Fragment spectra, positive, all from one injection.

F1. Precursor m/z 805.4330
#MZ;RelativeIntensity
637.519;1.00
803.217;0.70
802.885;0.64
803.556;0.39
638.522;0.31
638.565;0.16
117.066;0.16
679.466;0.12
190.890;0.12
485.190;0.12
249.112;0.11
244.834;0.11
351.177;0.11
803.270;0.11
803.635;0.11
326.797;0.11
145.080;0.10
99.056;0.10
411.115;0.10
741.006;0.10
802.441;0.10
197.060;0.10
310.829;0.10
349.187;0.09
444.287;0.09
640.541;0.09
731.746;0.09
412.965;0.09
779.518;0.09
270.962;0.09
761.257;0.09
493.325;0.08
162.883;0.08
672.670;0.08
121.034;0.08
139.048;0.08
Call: Fragments with one fitting formula: 117.066 C4H9N2O2+, 99.056 C4H7N2O+. tR 9.1 min.

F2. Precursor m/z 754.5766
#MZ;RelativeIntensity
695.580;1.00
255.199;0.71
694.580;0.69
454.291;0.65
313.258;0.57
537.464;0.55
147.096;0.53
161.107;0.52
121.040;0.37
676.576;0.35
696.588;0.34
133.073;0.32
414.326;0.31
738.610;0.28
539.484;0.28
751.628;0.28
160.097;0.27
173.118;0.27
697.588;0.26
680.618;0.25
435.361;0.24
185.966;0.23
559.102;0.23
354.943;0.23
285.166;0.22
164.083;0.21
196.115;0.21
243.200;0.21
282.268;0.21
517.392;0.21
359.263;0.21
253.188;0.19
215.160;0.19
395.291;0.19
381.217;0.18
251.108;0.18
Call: Fragments with one fitting formula: 161.107 C10H13N2+, 160.097 C7H14NO3+. tR 8.1 min.

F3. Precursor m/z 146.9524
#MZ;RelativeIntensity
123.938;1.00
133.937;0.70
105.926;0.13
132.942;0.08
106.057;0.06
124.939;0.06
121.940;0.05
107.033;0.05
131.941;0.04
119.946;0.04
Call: Reads as inorganic or metal-containing ion. Estimated probability 0.80. tR 8.7 min.

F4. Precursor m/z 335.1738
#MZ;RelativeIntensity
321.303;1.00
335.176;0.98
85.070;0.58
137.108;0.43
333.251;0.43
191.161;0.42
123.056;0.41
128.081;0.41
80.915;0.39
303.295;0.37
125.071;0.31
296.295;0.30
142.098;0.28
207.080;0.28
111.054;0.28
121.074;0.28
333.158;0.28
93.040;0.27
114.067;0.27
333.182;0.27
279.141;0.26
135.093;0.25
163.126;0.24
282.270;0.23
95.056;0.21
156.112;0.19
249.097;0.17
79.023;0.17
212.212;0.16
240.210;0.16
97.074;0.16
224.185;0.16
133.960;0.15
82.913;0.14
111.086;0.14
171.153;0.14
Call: Fragments with one fitting formula: 137.108 C8H13N2+, 128.081 C5H10N3O+, 123.056 C6H7N2O+. tR 8.7 min.

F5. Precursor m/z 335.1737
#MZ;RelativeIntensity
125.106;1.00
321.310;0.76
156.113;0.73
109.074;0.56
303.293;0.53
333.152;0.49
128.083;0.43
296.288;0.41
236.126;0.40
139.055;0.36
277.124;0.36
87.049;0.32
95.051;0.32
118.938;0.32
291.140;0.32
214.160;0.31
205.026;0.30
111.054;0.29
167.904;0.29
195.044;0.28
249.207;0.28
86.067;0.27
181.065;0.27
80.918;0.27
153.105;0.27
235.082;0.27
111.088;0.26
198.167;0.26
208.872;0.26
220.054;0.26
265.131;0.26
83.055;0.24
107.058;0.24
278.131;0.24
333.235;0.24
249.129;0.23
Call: Fragments with one fitting formula: 156.113 C7H14N3O+, 125.106 C7H13N2+. tR 9.2 min.

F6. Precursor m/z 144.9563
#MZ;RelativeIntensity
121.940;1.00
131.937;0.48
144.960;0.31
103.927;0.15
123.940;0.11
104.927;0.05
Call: Reads as inorganic or metal-containing ion. Estimated probability 0.80. tR 8.6 min.

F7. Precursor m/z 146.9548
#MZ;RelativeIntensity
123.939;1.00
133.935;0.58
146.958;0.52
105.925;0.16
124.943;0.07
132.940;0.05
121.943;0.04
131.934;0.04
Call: Reads as inorganic or metal-containing ion. Estimated probability 0.80. tR 9.1 min.

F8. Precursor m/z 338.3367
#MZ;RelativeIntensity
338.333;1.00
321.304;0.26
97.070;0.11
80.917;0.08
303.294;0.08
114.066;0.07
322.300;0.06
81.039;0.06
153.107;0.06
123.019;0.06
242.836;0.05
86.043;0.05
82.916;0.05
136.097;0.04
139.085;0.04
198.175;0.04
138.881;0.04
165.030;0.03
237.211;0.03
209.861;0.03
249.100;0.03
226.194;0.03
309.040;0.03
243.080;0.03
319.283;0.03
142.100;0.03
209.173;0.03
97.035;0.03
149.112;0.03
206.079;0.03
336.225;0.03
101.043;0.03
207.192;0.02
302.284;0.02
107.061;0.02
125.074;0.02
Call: Fragments with one fitting formula: 136.097 C5H14NO3+, 114.066 C4H8N3O+, 107.061 C6H7N2+. tR 8.1 min.

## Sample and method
MS platform: maXis
Study design: Evaluation of a fecal sampling kit by LC-MS, comparing swab storage solutions of 95% versus 100% ethanol. Kit components (swabs, solutions) and solvents were run as blanks alongside human fecal swab samples.
Run type: blank
Study: 20200205 FecalKit LCMS Evaluation
Keywords: fecal, swabs
